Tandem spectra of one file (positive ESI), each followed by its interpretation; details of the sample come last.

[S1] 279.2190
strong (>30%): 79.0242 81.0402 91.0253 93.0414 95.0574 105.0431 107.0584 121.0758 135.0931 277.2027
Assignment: By mass alone: 121.0758 C7H9N2+. Retention time: 5.1 min.

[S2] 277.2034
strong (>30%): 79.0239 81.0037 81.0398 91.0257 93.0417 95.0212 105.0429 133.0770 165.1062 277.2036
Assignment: No annotation. Retention time: 5.2 min.

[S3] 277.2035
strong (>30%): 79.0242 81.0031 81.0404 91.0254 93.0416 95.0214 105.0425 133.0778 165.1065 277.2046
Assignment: No annotation. Retention time: 5.2 min.

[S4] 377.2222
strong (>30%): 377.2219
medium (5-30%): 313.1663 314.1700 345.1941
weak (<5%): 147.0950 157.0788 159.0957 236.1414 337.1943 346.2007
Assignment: Mass differences fit CH4O to 345.1941. Retention time: 5.3 min.

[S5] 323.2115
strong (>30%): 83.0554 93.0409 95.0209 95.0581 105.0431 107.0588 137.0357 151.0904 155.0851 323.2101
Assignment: By mass alone: 155.0851 C12H11+. Retention time: 5.3 min.

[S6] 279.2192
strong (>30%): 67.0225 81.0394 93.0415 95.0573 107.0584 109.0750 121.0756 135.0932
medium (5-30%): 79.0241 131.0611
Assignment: By mass alone: 121.0756 C7H9N2+. Retention time: 5.4 min.

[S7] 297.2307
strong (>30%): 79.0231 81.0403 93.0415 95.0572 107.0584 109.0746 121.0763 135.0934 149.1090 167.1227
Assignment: By mass alone: 121.0763 C7H9N2+. Retention time: 5.5 min.

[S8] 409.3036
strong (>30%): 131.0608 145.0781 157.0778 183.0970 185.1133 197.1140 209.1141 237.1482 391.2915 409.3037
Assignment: Mass differences fit H2O to 391.2915. By mass alone: 131.0608 C8H7N2+. Retention time: 5.5 min.

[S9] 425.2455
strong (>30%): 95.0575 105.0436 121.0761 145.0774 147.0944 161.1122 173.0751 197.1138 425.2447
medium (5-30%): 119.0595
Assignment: Tentative composition C25H33N2O4+. A better scan would help confirm this. Retention time: 5.5 min.

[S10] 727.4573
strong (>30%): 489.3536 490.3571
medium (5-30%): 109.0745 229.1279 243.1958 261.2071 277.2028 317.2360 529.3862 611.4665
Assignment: No annotation. Retention time: 5.6 min.

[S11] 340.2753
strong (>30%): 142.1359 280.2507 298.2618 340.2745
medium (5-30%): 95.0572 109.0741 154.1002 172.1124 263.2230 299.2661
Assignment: By mass alone: 172.1124 C12H14N+. Retention time: 5.6 min.

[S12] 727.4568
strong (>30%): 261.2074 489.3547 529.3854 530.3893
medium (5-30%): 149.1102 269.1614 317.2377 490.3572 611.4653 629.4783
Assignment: Mass differences fit H3PO4 to 629.4783. Retention time: 5.6 min.

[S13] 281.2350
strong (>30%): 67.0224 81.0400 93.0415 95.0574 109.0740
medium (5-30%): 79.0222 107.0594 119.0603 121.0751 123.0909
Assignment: No confident match or formula. Retention time: 5.6 min.

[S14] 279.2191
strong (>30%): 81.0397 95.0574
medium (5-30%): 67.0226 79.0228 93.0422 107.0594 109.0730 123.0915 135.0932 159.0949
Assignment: By mass alone: 123.0915 C7H11N2+. Retention time: 5.7 min.

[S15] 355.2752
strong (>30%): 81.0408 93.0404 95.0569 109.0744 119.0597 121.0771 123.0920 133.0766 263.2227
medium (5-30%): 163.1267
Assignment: By mass alone: 123.0920 C7H11N2+, 119.0597 C7H7N2+. Retention time: 5.8 min.

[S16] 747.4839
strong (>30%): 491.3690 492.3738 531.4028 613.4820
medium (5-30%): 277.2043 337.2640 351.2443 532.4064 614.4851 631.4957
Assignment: Unassigned. Retention time: 5.8 min.

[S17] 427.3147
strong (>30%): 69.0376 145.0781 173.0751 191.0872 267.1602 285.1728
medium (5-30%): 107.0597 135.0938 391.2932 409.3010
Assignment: Mass differences fit 2 H2O to 391.2932. By mass alone: 107.0597 C6H7N2+. Retention time: 5.8 min.

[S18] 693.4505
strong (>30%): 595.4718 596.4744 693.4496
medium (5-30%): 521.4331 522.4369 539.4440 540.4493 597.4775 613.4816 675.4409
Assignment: Tentative composition C39H66O8P+. A better scan would help confirm this. Retention time: 5.9 min.

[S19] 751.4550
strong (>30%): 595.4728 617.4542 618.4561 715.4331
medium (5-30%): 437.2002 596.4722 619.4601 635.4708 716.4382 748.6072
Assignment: Tentative composition C39H69NaO10P+. This ion alone may not settle the call. Retention time: 5.9 min.
Peak formulas, by exact mass: m/z 595.4728 C37H64NaO4+ (C2H5O6P lost)

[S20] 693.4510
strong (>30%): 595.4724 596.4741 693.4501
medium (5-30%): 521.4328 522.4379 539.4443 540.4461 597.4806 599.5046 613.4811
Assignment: Tentative composition C39H66O8P+. A better scan would help confirm this. Retention time: 6.0 min.

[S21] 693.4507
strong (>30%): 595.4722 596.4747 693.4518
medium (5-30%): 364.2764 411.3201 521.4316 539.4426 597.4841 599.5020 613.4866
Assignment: Tentative composition C39H66O8P+. A better scan would help confirm this. Retention time: 6.0 min.

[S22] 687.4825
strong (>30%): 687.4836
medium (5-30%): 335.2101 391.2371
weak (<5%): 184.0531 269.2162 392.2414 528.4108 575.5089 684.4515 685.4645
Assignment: Unassigned. Retention time: 6.2 min.

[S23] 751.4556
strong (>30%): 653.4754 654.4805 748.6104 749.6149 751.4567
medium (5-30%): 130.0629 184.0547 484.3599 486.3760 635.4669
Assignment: Tentative composition C39H69NaO10P+. This ion alone may not settle the call. Retention time: 6.5 min.

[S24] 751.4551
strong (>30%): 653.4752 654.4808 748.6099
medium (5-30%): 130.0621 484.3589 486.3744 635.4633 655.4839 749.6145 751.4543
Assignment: Tentative composition C39H69NaO10P+. This ion alone may not settle the call. Retention time: 6.5 min.
Peak formulas, by exact mass: m/z 751.4543 precursor; m/z 653.4752 C39H66NaO6+ (H3PO4 lost)

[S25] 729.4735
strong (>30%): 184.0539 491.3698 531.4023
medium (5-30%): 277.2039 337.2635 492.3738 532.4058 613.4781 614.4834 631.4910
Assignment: Tentative composition C39H70O10P+. This ion alone may not settle the call. Retention time: 6.5 min.

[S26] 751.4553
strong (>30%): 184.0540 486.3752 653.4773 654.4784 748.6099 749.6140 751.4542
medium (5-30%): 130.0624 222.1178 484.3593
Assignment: Tentative composition C39H69NaO10P+. This ion alone may not settle the call. Retention time: 6.6 min.

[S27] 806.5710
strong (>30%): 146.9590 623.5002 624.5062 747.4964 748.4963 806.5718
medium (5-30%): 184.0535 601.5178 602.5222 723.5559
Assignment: Tentative composition C46H81NO8P+. Retention time: 6.7 min.

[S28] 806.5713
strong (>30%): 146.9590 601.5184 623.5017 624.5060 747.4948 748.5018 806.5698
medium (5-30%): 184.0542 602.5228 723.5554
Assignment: Tentative composition C46H81NO8P+. Retention time: 6.7 min.
Peak formulas, by exact mass: m/z 806.5698 precursor; m/z 748.5018 C43H73O8P+•; m/z 747.4948 C43H72O8P+ (C3H9N lost); m/z 601.5184 C39H69O4+

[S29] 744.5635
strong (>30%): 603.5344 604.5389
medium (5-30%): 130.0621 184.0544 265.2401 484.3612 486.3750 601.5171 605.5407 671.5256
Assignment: Tentative composition C41H78NO10+. This spectrum alone may not be enough to confirm it. Retention time: 6.7 min.
Candidates for C41H77NO10 [M+H]+, with the chance of each: CCCCCCCCCCCCC(O)C(=O)NC(COC1OC(C(=O)O)C(O)C(O)C1O)C(O)CCCCCCCCCC1CC1CCCCCC, p=0.21; something else, p=0.79
Peak formulas, by exact mass: m/z 603.5344 C39H71O4+ (C2H7NO6 lost); m/z 601.5171 C39H69O4+ (C2H9NO6 lost); m/z 484.3612 C27H50NO6+

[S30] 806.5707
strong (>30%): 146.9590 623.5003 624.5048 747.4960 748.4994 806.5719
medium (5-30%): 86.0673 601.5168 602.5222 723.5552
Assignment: Tentative composition C46H81NO8P+. Retention time: 6.7 min.
Peak formulas, by exact mass: m/z 806.5719 precursor; m/z 747.4960 C43H72O8P+ (C3H9N lost); m/z 601.5168 C39H69O4+

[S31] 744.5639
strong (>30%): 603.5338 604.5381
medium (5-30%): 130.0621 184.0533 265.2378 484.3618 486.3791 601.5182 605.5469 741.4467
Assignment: Tentative composition C41H78NO10+. This spectrum alone may not be enough to confirm it. Retention time: 6.7 min.
Candidates for C41H77NO10 [M+H]+, with the chance of each: CCCCCCCCCCCCC(O)C(=O)NC(COC1OC(C(=O)O)C(O)C(O)C1O)C(O)CCCCCCCCCC1CC1CCCCCC, p=0.17; something else, p=0.83
Peak formulas, by exact mass: m/z 603.5338 C39H71O4+ (C2H7NO6 lost); m/z 601.5182 C39H69O4+ (C2H9NO6 lost); m/z 486.3791 C27H52NO6+; m/z 484.3618 C27H50NO6+

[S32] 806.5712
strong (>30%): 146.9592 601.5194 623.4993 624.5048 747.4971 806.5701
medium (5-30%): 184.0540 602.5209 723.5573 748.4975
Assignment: Tentative composition C46H81NO8P+. Retention time: 6.7 min.
Peak formulas, by exact mass: m/z 806.5701 precursor; m/z 747.4971 C43H72O8P+ (C3H9N lost); m/z 623.4993 C34H72O7P+ (C12H9NO lost); m/z 601.5194 C39H69O4+

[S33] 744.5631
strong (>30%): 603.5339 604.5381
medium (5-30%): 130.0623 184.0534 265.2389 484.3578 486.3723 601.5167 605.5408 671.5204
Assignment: Tentative composition C41H78NO10+. This spectrum alone may not be enough to confirm it. Retention time: 6.7 min.
Candidates for C41H77NO10 [M+H]+, with the chance of each: CCCCCCCCCCCCC(O)C(=O)NC(COC1OC(C(=O)O)C(O)C(O)C1O)C(O)CCCCCCCCCC1CC1CCCCCC, p=0.17; something else, p=0.83
Peak formulas, by exact mass: m/z 603.5339 C39H71O4+ (C2H7NO6 lost); m/z 601.5167 C39H69O4+ (C2H9NO6 lost)

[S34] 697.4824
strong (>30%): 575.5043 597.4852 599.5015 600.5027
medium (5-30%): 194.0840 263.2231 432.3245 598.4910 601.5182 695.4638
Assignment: Ion C39H70O8P+, likely [M+H]+ of C39H69O8P; structure open. Retention time: 6.8 min.
Peak formulas, by exact mass: m/z 601.5182 C39H69O4+ (HO4P lost); m/z 599.5015 C39H67O4+ (H3PO4 lost); m/z 597.4852 C39H65O4+ (H5O4P lost); m/z 575.5043 C37H67O4+ (C2H3O4P lost); m/z 432.3245 C27H44O4+•; m/z 263.2231 C14H31O4+

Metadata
Species: Cortinarius croceus
MS platform: impact HD
Sample: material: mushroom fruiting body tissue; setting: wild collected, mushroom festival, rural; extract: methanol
Project: Mount Pisgah Mushrooms 2019 Samples
